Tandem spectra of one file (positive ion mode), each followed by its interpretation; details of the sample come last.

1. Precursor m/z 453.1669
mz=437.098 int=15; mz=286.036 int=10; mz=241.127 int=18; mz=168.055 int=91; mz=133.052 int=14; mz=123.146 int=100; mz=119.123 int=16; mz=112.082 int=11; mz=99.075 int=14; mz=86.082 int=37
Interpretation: Unknown. Elutes at 752 s.

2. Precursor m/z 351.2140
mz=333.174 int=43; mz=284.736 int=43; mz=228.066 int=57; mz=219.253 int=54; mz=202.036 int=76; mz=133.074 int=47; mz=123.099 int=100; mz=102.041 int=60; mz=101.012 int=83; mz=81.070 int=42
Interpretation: Not annotated. Elutes at 756 s.

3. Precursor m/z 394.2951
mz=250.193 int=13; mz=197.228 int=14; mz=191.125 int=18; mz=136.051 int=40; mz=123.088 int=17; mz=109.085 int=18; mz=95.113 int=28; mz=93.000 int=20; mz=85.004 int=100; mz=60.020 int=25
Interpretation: Best ion formula, uncertain: C23H40NO4+. This scan alone may not settle the call. Elutes at 756 s.

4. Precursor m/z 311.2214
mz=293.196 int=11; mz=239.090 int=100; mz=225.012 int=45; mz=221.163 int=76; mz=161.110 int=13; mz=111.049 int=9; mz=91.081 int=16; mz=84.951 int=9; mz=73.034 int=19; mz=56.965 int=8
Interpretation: Reads as siloxane background ion. This scan alone may not settle the call. Elutes at 755 s.

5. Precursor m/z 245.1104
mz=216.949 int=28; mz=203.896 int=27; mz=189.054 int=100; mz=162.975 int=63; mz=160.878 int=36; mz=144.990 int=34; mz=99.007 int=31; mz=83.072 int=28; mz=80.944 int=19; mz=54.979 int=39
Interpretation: No annotation. Elutes at 752 s.

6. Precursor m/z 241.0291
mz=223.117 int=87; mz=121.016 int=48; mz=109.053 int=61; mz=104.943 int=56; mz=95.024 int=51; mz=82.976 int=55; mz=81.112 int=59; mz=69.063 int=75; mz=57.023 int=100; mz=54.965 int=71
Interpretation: Best ion formula, uncertain: C12H10NaO2S+. Another ion of the same compound would help confirm this. Some main peaks are unassigned, so the spectrum may be mixed. Elutes at 754 s.

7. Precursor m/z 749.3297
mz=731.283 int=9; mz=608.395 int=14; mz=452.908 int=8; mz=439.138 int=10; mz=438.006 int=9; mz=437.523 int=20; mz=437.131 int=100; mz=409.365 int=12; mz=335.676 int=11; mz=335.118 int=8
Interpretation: Tentative formulas, best first: C41H53N2O7S2+ (59% of fragment height). Elutes at 756 s.

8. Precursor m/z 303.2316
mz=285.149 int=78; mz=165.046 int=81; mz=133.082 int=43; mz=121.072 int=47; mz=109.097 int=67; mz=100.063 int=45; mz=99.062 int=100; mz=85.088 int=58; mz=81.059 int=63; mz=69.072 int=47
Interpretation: Best ion formula, uncertain: C20H31O2+. Elutes at 759 s.

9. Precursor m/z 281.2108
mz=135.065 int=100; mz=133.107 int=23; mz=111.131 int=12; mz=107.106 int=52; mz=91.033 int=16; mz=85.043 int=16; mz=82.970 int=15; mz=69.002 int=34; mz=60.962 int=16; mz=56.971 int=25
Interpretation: No confident match or formula. Elutes at 756 s.

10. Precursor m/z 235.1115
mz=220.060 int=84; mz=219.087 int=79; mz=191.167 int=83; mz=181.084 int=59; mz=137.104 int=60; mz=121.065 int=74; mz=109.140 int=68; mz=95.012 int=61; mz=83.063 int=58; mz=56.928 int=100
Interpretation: No annotation. Elutes at 753 s.

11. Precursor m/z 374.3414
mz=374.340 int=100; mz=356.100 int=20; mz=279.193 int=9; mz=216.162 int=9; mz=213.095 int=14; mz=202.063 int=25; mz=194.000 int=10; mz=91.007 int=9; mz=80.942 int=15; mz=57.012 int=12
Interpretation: No annotation. Elutes at 753 s.

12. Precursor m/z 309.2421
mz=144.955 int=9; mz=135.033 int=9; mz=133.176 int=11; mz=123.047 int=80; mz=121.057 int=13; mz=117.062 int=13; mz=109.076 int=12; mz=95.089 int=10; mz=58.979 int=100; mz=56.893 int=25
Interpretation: Unassigned. Elutes at 752 s.

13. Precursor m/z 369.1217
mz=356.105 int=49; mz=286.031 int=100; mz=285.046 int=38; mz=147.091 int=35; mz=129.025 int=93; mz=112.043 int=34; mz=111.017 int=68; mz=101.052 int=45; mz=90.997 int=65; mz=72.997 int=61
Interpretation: No annotation. Elutes at 755 s.

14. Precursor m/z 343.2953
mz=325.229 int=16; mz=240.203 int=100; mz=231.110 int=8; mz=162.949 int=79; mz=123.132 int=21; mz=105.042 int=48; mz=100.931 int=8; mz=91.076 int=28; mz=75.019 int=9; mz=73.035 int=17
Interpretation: Best ion formula, uncertain: C19H39N2O3+. Some main peaks are unassigned, so the spectrum may be mixed. Elutes at 758 s.

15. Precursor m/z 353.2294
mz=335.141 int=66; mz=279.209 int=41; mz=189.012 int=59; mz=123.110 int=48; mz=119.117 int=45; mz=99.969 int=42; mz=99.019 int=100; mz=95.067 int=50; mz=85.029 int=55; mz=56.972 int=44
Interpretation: Not annotated. Elutes at 753 s.

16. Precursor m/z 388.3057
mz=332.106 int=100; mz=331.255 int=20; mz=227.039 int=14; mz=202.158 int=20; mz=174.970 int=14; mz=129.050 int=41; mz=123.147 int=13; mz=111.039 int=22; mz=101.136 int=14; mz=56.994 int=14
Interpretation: Best ion formula, uncertain: C21H42NO5+. Some main peaks are unassigned, so the spectrum may be mixed. Elutes at 755 s.

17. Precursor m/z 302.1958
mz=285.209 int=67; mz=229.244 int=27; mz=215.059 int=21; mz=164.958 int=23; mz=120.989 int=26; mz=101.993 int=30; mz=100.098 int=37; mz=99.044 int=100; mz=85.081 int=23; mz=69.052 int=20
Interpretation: Best ion formula, uncertain: C15H28NO5+. Some main peaks are unassigned, so the spectrum may be mixed. Elutes at 755 s.

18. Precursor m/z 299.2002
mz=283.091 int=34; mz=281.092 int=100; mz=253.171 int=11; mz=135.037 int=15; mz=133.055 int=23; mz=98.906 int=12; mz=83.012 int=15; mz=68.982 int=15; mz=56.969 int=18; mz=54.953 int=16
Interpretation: Not annotated. Elutes at 755 s.

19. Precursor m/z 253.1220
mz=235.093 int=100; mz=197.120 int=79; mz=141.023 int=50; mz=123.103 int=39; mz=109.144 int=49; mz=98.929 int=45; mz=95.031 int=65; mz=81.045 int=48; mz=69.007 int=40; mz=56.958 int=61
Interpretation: Not annotated. Elutes at 752 s.

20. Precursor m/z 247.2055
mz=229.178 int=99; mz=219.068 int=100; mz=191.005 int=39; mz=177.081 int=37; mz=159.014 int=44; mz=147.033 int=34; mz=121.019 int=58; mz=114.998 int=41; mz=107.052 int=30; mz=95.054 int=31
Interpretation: Not annotated. Elutes at 761 s.

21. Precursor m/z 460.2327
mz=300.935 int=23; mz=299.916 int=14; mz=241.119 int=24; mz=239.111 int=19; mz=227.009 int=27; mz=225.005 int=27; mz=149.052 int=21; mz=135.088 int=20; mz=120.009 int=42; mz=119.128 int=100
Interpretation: Best ion formula, uncertain: C25H34NO7+. This scan alone may not settle the call. Some main peaks are unassigned, so the spectrum may be mixed. Elutes at 756 s.

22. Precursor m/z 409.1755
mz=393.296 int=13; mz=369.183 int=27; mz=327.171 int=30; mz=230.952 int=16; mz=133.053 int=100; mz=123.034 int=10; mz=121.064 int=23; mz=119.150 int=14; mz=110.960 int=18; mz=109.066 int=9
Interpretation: Best ion formula, uncertain: C23H25N2O5+. Elutes at 761 s.

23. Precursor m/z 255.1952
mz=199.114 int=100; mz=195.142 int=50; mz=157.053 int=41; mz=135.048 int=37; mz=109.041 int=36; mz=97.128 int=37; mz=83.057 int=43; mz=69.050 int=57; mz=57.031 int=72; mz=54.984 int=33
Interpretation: No annotation. Elutes at 765 s.

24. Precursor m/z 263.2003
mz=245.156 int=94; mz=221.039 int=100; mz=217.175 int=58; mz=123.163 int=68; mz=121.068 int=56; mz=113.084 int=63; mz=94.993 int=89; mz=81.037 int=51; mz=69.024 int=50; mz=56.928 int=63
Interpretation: Best ion formula, uncertain: C17H27O2+. This scan alone may not settle the call. Some main peaks are unassigned, so the spectrum may be mixed. Elutes at 755 s.

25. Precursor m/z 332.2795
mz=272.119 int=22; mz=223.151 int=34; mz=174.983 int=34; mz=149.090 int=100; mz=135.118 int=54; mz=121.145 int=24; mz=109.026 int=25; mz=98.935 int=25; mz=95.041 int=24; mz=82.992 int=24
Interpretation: Best ion formula, uncertain: C18H38NO4+. Some main peaks are unassigned, so the spectrum may be mixed. Elutes at 758 s.

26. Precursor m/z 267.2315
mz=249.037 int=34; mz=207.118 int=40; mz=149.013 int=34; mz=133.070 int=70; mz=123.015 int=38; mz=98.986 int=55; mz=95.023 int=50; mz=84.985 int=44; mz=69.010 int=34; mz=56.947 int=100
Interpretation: Unassigned. Elutes at 755 s.

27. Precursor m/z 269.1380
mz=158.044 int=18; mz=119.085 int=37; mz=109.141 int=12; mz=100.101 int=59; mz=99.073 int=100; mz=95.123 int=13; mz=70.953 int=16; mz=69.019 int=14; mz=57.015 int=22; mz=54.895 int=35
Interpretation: No annotation. Elutes at 755 s.

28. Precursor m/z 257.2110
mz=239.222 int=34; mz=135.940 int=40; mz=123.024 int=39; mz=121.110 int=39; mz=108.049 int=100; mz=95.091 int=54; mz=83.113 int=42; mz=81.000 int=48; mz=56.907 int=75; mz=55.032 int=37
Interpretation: Unknown. Elutes at 754 s.

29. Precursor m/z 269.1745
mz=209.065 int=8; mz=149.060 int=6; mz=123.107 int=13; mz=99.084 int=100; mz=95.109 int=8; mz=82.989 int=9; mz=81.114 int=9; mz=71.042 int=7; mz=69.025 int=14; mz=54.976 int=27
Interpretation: Best ion formula, uncertain: C15H25O4+. This scan alone may not settle the call. Some main peaks are unassigned, so the spectrum may be mixed. Elutes at 756 s.

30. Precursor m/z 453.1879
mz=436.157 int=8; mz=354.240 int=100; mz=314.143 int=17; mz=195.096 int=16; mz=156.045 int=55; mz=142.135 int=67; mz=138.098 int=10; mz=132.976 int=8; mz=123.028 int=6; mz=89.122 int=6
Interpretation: Best ion formula, uncertain: C24H30NaO7+. Another ion of the same compound would help confirm this. Some main peaks are unassigned, so the spectrum may be mixed. Elutes at 762 s.

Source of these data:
Source: Homo sapiens
MS platform: Orbitrap Eclipse
Material: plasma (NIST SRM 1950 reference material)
Method: MS/MS in quadrupole linear ion trap
Data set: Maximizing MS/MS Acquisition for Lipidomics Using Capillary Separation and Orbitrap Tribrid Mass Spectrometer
